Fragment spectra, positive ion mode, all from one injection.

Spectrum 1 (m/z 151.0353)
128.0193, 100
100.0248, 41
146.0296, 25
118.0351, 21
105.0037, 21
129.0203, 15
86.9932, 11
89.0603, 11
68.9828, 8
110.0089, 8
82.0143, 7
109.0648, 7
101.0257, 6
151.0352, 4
Likely magnesium adduct ion: MgC5H7N2O2+. Estimated probability 0.79. Observed at 6.9 min.

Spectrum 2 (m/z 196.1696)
69.0706, 100 = C5H9+
141.0007, 75
84.0446, 60 = C4H6NO+
83.0860, 57 = C6H11+
95.0857, 57 = C7H11+
125.0025, 52
74.0969, 51 = C4H12N+
93.0701, 51 = C7H9+
55.0549, 48 = C4H7+
90.9721, 42
102.0918, 38 = C5H12NO+ (C7H10 lost)
57.0707, 38 = C4H9+
91.0549, 33 = C7H7+
51.9509, 32
Ion formula probably C12H22NO+. Estimated probability 0.89. Observed at 6.9 min.
Chance of each structure for C12H21NO [M+H]+: 0.10 CCCCCCCCC=CC(O)C#N (in silico); 0.08 1-isocyanatoundec-1-ene, CCCCCCCCCC=CN=C=O; 0.03 4-oxododecanenitrile, CCCCCCCCC(=O)CCC#N; 0.79 not listed

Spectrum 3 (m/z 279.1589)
149.0233, 100 = C8H5O3+
57.0708, 14 = C4H9+
150.0265, 9
C16H23O4+; most likely C16H22O4 as [M+H]+. No structure assigned. Estimated probability 1.00. Observed at 6.9 min.
Chance of each structure for C16H22O4 [M+H]+: 0.30 Dibutyl phthalate, CCCCOC(=O)c1ccccc1C(=O)OCCCC; 0.11 Diisobutyl phthalate, CC(C)COC(=O)c1ccccc1C(=O)OCC(C)C; 0.59 not listed

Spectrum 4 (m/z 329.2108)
98.9846, 100
329.2098, 84 = precursor
287.1634, 63 = C18H23O3+ (C3H6 lost)
271.1690, 63 = C18H23O2+ (C3H6O lost)
107.0859, 50 = C8H11+
311.2003, 39 = C21H27O2+ (H2O lost)
286.1562, 35 = C18H22O3+•
231.1378, 30 = C15H19O2+ (C6H10O lost)
193.1223, 29 = C12H17O2+
217.1217, 25 = C14H17O2+
121.1015, 24 = C9H13+
109.1014, 23 = C8H13+
209.1167, 22 = C12H17O3+
125.0961, 21 = C8H13O+
95.0860, 21 = C7H11+
287.1998, 21 = C19H27O2+ (C2H2O lost)
93.0704, 20 = C7H9+
81.0705, 19 = C6H9+
149.0961, 18 = C10H13O+
259.1680, 17
207.1012, 17 = C12H15O3+
131.0856, 15 = C10H11+
273.1484, 15 = C17H21O3+ (C4H8 lost)
199.0758, 14 = C13H11O2+
133.1013, 14 = C10H13+
288.1670, 14
272.1723, 14
312.2025, 11
100.1125, 11
69.0706, 11 = C5H9+
119.0857, 11 = C9H11+
205.1222, 11 = C13H17O2+
217.0859, 10 = C13H13O3+
71.0862, 10 = C5H11+
219.1377, 10 = C14H19O2+
105.0703, 10 = C8H9+
C21H29O3+; most likely C21H28O3 as [M+H]+. No structure assigned. Estimated probability 0.82. Observed at 6.9 min.
Chance of each structure for C21H28O3 [M+H]+: 0.08 CCCCCc1cc(O)c2c(c1)OC(C)(C)C1=C2C(=O)C(C)CC1; 0.08 CCCCCc1cc(O)c2c(c1)OC(C)(C)C1=C2CC(C)CC1=O; 0.84 not listed

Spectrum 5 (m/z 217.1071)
142.9961, 100
155.0701, 76 = C8H11O3+ (C2H6O2 lost)
173.0808, 75 = C8H13O4+ (C2H4O lost)
111.0443, 62 = C6H7O2+
217.1059, 52 = precursor
95.0496, 45 = C6H7O+
160.0223, 35
89.0603, 19 = C4H9O2+
129.0547, 17 = C6H9O3+ (C4H8O2 lost)
57.0707, 17 = C4H9+
101.0601, 15 = C5H9O2+
53.0395, 13 = C4H5+
83.0496, 12 = C5H7O+
105.0453, 10
156.0740, 9
174.0844, 9
85.0654, 5 = C5H9O+
80.9483, 5
161.0255, 5
55.0551, 5 = C4H7+
143.9992, 4
142.0041, 4
Ion formula probably C10H17O5+. Estimated probability 0.52. Observed at 6.9 min.

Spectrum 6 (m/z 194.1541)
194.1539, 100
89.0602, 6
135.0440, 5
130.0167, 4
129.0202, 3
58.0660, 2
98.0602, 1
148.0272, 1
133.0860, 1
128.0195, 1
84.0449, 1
Low-mass fragments fit 98.0602 C5H8NO+. No formula scored well. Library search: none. Observed at 7.0 min.

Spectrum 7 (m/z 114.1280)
70.0659, 100 = C4H8N+ (C3H8 lost)
71.0862, 86 = C5H11+ (C2H5N lost)
59.0500, 41
72.0452, 33
98.0968, 26 = C6H12N+ (CH4 lost)
70.0739, 19
74.0970, 16 = C4H12N+ (C3H4 lost)
53.0031, 16
69.0705, 13 = C5H9+ (C2H7N lost)
55.0550, 8 = C4H7+ (C3H9N lost)
58.0659, 8 = C3H8N+ (C4H8 lost)
56.0584, 6
89.0715, 5
55.0187, 4
75.0448, 4
100.0759, 4
Ion formula probably C7H16N+. Estimated probability 0.67. Observed at 7.0 min.

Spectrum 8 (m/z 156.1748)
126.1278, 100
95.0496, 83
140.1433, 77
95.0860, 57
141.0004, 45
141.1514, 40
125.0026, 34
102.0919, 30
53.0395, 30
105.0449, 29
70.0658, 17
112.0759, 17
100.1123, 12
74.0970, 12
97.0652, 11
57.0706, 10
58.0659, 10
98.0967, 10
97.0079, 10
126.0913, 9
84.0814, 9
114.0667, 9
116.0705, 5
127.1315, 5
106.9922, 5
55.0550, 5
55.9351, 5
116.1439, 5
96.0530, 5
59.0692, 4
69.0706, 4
The ion is C10H22N+. Some main peaks are unassigned, so the spectrum may be mixed. Observed at 7.0 min.

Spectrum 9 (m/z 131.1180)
85.1017, 100
57.0708, 51 = C4H9+ (C2H6N2O lost)
131.1180, 32 = precursor
72.0816, 21 = C4H10N+ (C2H5NO lost)
103.0867, 21 = C4H11N2O+ (C2H4 lost)
58.0659, 11 = C3H8N+ (C3H7NO lost)
74.0971, 8 = C4H12N+ (C2H3NO lost)
86.1052, 4
C6H15N2O+; most likely C6H14N2O as [M+H]+. No structure assigned. Estimated probability 0.93. Observed at 7.0 min.
Chance of each structure for C6H14N2O [M+H]+: 0.31 N-butyl-N-ethylnitrous amide, CCCCN(CC)N=O; 0.69 not listed

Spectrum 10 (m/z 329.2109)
107.0859, 100 = C8H11+
109.1015, 94 = C8H13+
205.1219, 92 = C13H17O2+
193.1218, 57 = C12H17O2+
313.2158, 45
151.1113, 35 = C10H15O+
97.0653, 28 = C6H9O+
259.1690, 26 = C17H23O2+ (C4H6O lost)
98.9846, 26
135.0441, 24 = C8H7O2+
207.1015, 20 = C12H15O3+
271.1689, 20 = C18H23O2+ (C3H6O lost)
71.0863, 19 = C5H11+
125.0962, 19 = C8H13O+
81.0704, 17 = C6H9+
133.1012, 17 = C10H13+
231.1382, 16 = C15H19O2+ (C6H10O lost)
313.1800, 10 = C20H25O3+ (CH4 lost)
194.1268, 10
217.1228, 9 = C14H17O2+
201.0918, 9 = C13H13O2+
233.1525, 9
123.1168, 9 = C9H15+
247.1683, 9
69.0706, 9 = C5H9+
209.1169, 9 = C12H17O3+
261.1481, 9 = C16H21O3+ (C5H8 lost)
71.0497, 9 = C4H7O+
206.1252, 8
95.0857, 7 = C7H11+
181.1222, 7 = C11H17O2+
314.2189, 7
288.1678, 7
272.1719, 6
108.0893, 6
67.0550, 6 = C5H7+
C21H29O3+; most likely C21H28O3 as [M+H]+. No structure assigned. Estimated probability 0.75. Observed at 7.0 min.

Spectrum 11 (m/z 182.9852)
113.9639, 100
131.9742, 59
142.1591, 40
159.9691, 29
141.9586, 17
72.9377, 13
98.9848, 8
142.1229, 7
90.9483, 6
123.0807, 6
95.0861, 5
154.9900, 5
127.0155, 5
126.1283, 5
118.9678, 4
No formula scored well. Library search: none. Observed at 7.0 min.

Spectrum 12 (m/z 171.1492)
109.1015, 100 = C8H13+ (CH6N2O lost)
100.1125, 59 = C6H14N+ (C3H5NO lost)
171.1492, 53 = precursor
74.0608, 51 = C3H8NO+ (C6H11N lost)
67.0550, 47 = C5H7+
126.0914, 28 = C7H12NO+ (C2H7N lost)
99.0809, 21 = C6H11O+ (C3H8N2 lost)
83.0861, 17 = C6H11+ (C3H8N2O lost)
89.0715, 17 = C3H9N2O+ (C6H10 lost)
155.1066, 15
58.0661, 13 = C3H8N+
72.0451, 11 = C3H6NO+ (C6H13N lost)
148.0180, 10
86.0606, 9 = C4H8NO+ (C5H11N lost)
55.0552, 9 = C4H7+
125.0962, 8 = C8H13O+ (CH6N2 lost)
107.0858, 8 = C8H11+ (CH8N2O lost)
97.1018, 8 = C7H13+ (C2H6N2O lost)
119.0859, 8
88.9532, 7
137.0961, 7
148.9774, 7
128.9504, 7
146.9616, 6
112.1124, 6 = C7H14N+ (C2H5NO lost)
93.0702, 6 = C7H9+ (C2H10N2O lost)
69.0706, 5 = C5H9+
130.0078, 5
97.0081, 5
130.1588, 5
71.0499, 4 = C4H7O+
81.0703, 4 = C6H9+ (C3H10N2O lost)
111.0806, 4 = C7H11O+ (C2H8N2 lost)
C9H19N2O+; most likely C9H18N2O as [M+H]+. No structure assigned. Estimated probability 0.85. Observed at 7.0 min.

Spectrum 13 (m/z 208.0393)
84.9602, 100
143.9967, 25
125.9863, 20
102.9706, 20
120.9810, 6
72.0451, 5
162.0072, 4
Likely calcium adduct ion: CaC7H10N3O2+. Estimated probability 0.80. Observed at 7.0 min.

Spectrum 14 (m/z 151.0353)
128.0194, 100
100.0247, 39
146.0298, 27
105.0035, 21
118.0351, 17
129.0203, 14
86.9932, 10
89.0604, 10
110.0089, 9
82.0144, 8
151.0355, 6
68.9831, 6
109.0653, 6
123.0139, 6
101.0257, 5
Likely magnesium adduct ion: MgC5H7N2O2+. Estimated probability 0.79. Observed at 7.0 min.

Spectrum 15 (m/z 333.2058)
275.1638, 100 = C17H23O3+ (C3H6O lost)
207.1015, 88 = C12H15O3+
153.0910, 46 = C9H13O2+
107.0859, 27 = C8H11+
263.1638, 23 = C16H23O3+ (C4H6O lost)
125.0963, 22 = C8H13O+
276.1674, 20
208.1051, 13
109.1015, 10 = C8H13+
315.2314, 10
257.1536, 8 = C17H21O2+ (C3H8O2 lost)
315.1953, 8 = C20H27O3+ (H2O lost)
193.1221, 8 = C12H17O2+
225.1119, 8 = C12H17O4+
333.2075, 7 = precursor
264.1678, 6
154.0945, 5
71.0498, 5 = C4H7O+
233.1543, 5 = C15H21O2+
Tentatively Cannabichromanon, CCCCCc1cc(O)c2c(c1)OC(C)(C)C(CCC(C)=O)C2=O or a related isomer (C20H28O4, [M+H]+). Likely class: Benzopyrans. Estimated probability 0.52. Observed at 7.1 min.
Chance of each structure for C20H28O4 [M+H]+: 0.47 Cannabichromanon, CCCCCc1cc(O)c2c(c1)OC(C)(C)C(CCC(C)=O)C2=O; 0.53 not listed

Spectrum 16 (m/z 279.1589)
149.0233, 100 = C8H5O3+
57.0708, 12 = C4H9+
150.0268, 8
C16H23O4+; most likely C16H22O4 as [M+H]+. No structure assigned. Estimated probability 0.98. Observed at 7.1 min.
Chance of each structure for C16H22O4 [M+H]+: 0.30 Dibutyl phthalate, CCCCOC(=O)c1ccccc1C(=O)OCCCC; 0.08 Diisobutyl phthalate, CC(C)COC(=O)c1ccccc1C(=O)OCC(C)C; 0.62 not listed

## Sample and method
Study organism: Water
Material: drinking water passive sampler extract
Method: in-house method, reversed-phase LC-HRMS
